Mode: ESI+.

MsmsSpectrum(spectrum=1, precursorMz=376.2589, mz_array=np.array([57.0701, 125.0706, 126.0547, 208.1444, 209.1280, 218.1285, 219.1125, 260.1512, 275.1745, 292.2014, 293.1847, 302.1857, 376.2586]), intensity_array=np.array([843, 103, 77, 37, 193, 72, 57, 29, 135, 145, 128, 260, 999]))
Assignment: Likely CC(C)(C)C(=O)Nc1cc(NC(=O)C(C)(C)C)cc(NC(=O)C(C)(C)C)c1 (C21H33N3O3, [M+H]+). Estimated probability 0.75. Energy setting: 27.5.
Possible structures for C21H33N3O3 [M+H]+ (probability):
  CC(C)(C)C(=O)Nc1cc(NC(=O)C(C)(C)C)cc(NC(=O)C(C)(C)C)c1 (75%)
  other (25%)

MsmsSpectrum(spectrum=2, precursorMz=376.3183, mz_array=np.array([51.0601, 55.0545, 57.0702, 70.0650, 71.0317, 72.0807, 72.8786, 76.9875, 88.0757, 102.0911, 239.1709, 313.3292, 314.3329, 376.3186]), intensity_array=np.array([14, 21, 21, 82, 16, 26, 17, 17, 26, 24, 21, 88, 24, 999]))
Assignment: Small ions: 102.0911 C5H12NO+, 88.0757 C4H10NO+, 72.0807 C4H10N+, 70.0650 C4H8N+, 55.0545 C4H7+. Often a marker: 70.0650 (proline immonium); isomers are possible. No confident formula. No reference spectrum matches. Energy setting: 27.5.

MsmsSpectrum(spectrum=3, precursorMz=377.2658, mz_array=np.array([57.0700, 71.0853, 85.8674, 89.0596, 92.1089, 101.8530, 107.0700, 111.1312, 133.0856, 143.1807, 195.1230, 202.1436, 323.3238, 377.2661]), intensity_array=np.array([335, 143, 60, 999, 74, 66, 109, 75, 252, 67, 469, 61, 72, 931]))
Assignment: Small ions: 133.0856 C6H13O3+, 107.0700 C4H11O3+, 89.0596 C4H9O2+, 71.0853 C5H11+, 57.0700 C4H9+. Often a marker: 133.0856 (polyethylene glycol unit), 89.0596 (polyethylene glycol unit); isomers are possible. Tentative formulas, best first: C18H37N2O6+ (score 0.09, explains 67%). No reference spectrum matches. Energy setting: 27.5.

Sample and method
Species named by the depositors: Manihot esculenta
Instrument: Q Exactive
Title: Reference metabolome of Manihot esculenta, several tissues, redundant spectra removed
